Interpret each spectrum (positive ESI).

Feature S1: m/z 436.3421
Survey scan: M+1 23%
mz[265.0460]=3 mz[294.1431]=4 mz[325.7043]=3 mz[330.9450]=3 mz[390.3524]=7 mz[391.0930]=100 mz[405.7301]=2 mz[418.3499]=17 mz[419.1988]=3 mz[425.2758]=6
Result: Ion formula probably C26H46NO4+. Much of the strong signal is not assigned to this ion. Observed at 2827 s. Energy setting: 35.

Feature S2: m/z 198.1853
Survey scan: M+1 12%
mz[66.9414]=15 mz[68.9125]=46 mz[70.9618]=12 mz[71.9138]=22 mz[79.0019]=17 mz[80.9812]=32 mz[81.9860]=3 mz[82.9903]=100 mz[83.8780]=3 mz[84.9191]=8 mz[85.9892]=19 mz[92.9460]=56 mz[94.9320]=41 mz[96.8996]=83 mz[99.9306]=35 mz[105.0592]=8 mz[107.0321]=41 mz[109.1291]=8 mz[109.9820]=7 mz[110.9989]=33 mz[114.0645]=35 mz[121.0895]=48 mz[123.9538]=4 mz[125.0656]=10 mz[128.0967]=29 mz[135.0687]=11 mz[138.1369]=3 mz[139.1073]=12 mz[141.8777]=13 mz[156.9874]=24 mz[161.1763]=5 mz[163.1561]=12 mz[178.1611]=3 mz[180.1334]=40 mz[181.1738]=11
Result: Ion formula probably C12H24NO+. Much of the strong signal is not assigned to this ion. Observed at 2837 s. Energy setting: 35.

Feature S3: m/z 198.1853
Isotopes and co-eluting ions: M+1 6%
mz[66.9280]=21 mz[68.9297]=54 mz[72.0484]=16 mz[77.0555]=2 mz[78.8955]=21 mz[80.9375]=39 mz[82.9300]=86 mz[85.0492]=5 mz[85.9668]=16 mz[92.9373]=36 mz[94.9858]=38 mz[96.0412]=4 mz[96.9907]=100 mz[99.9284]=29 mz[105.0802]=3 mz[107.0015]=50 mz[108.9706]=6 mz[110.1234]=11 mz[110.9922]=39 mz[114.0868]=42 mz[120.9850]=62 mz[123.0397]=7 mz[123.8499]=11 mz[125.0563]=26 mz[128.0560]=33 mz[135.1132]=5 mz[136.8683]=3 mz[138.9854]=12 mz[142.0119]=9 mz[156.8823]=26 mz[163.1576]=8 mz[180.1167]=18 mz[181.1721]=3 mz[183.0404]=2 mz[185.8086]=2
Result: Ion formula probably C12H24NO+. Much of the strong signal is not assigned to this ion. Observed at 2840 s. Energy setting: 35.

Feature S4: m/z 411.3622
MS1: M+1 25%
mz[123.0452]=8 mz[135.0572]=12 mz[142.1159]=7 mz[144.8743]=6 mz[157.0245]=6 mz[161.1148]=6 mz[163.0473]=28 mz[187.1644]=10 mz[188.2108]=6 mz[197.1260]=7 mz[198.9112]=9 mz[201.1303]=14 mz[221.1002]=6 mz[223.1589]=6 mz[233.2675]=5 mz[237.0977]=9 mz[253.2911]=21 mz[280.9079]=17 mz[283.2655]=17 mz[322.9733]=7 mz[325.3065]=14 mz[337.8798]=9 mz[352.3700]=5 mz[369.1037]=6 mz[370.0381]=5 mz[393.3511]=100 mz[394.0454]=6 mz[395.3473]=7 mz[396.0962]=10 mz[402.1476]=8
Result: Ion formula probably C29H47O+. Much of the strong signal is not assigned to this ion. Observed at 2847 s. Energy setting: 35.

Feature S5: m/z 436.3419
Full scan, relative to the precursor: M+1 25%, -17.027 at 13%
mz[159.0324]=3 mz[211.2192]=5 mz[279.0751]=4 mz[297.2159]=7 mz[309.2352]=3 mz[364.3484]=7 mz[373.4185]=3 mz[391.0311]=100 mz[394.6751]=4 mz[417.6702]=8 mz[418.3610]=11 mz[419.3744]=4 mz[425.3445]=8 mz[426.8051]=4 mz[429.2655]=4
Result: Ion formula probably C26H46NO4+. Much of the strong signal is not assigned to this ion. Observed at 2857 s. Energy setting: 35.

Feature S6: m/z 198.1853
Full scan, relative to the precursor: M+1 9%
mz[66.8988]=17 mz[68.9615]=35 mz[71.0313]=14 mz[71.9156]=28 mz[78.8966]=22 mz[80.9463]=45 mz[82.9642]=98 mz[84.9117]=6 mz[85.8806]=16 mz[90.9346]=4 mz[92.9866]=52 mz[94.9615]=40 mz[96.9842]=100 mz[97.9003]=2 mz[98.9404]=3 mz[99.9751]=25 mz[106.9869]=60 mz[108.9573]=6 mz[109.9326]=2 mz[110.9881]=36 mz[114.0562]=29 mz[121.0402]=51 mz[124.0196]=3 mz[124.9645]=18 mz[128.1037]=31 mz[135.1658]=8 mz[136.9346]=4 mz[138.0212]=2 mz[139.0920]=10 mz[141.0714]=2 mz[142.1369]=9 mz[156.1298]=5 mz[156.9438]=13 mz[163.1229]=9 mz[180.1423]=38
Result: Ion formula probably C12H24NO+. Much of the strong signal is not assigned to this ion. Observed at 2864 s. Energy setting: 35.

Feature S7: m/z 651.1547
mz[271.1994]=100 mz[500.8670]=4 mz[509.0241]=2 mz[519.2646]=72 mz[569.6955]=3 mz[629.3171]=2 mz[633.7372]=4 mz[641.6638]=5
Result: Ion formula probably C29H31O17+. This scan alone may not settle the call. Much of the strong signal is not assigned to this ion. The spectrum may be mixed. Observed at 2864 s. Energy setting: 35.

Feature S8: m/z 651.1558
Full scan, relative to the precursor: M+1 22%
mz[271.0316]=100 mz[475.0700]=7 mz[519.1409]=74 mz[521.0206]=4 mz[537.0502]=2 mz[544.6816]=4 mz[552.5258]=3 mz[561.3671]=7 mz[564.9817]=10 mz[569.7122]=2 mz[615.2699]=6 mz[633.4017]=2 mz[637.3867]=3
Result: Ion formula probably C29H31O17+. This scan alone may not settle the call. Observed at 2867 s. Energy setting: 35.

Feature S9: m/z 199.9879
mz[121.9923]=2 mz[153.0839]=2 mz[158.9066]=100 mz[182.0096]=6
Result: Likely inorganic or metal-containing ion. (p = 0.65). Observed at 2880 s. Energy setting: 35.

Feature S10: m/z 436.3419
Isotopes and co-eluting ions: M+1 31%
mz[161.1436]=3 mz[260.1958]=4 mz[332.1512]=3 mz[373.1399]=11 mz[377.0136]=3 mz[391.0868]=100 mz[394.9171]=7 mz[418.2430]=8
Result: Ion formula probably C26H46NO4+. Much of the strong signal is not assigned to this ion. Observed at 2886 s. Energy setting: 35.

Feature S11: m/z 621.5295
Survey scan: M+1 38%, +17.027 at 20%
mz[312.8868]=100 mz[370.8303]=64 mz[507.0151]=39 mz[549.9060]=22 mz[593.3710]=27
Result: Likely inorganic or metal-containing ion. (p = 0.65). Observed at 2886 s. Energy setting: 35.

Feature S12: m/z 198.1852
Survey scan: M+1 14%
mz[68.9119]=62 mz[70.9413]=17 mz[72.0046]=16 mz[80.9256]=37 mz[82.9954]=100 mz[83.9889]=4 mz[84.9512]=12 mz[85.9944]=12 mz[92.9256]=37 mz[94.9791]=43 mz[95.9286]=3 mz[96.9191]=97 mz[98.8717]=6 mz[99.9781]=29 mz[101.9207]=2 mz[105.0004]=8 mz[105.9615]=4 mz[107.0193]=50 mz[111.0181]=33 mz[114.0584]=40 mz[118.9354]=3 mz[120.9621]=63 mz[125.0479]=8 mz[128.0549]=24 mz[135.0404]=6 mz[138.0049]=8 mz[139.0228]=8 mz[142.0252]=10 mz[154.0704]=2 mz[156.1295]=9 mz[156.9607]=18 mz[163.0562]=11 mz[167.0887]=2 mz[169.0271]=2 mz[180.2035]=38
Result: Ion formula probably C12H24NO+. Much of the strong signal is not assigned to this ion. Observed at 2896 s. Energy setting: 35.

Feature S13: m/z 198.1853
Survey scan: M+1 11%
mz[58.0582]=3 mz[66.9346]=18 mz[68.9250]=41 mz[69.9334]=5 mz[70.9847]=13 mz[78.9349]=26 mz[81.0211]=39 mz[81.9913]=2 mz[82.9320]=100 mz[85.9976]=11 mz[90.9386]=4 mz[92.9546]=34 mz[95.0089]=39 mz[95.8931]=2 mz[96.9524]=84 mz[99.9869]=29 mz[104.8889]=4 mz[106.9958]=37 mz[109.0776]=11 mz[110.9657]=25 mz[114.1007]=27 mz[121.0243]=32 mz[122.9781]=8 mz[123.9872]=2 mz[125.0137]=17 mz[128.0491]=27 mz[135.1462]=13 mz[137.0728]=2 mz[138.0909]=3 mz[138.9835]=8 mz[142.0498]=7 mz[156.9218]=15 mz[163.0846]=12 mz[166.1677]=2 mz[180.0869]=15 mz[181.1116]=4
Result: Ion formula probably C12H24NO+. Much of the strong signal is not assigned to this ion. Observed at 2899 s. Energy setting: 35.

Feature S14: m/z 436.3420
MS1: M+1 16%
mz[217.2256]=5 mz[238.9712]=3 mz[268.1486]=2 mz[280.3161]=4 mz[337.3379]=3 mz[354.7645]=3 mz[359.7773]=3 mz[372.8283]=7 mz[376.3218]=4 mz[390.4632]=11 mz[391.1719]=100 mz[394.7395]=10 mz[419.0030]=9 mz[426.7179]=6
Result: Ion formula probably C26H46NO4+. Much of the strong signal is not assigned to this ion. Observed at 2915 s. Energy setting: 35.

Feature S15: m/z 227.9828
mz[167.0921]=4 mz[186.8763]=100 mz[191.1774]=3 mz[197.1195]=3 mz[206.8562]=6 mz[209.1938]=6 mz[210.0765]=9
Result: Likely inorganic or metal-containing ion. This scan alone may not settle the call. (p = 0.78). Observed at 2916 s. Energy setting: 35.

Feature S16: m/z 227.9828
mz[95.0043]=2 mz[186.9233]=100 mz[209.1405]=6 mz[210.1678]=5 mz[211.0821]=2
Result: Likely inorganic or metal-containing ion. (p = 0.80). Observed at 2919 s. Energy setting: 35.

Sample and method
MS platform: LTQ-FT (Thermo Fisher Scientific)
This injection: a blank or control run
Data set: LC-MS analysis of parsley
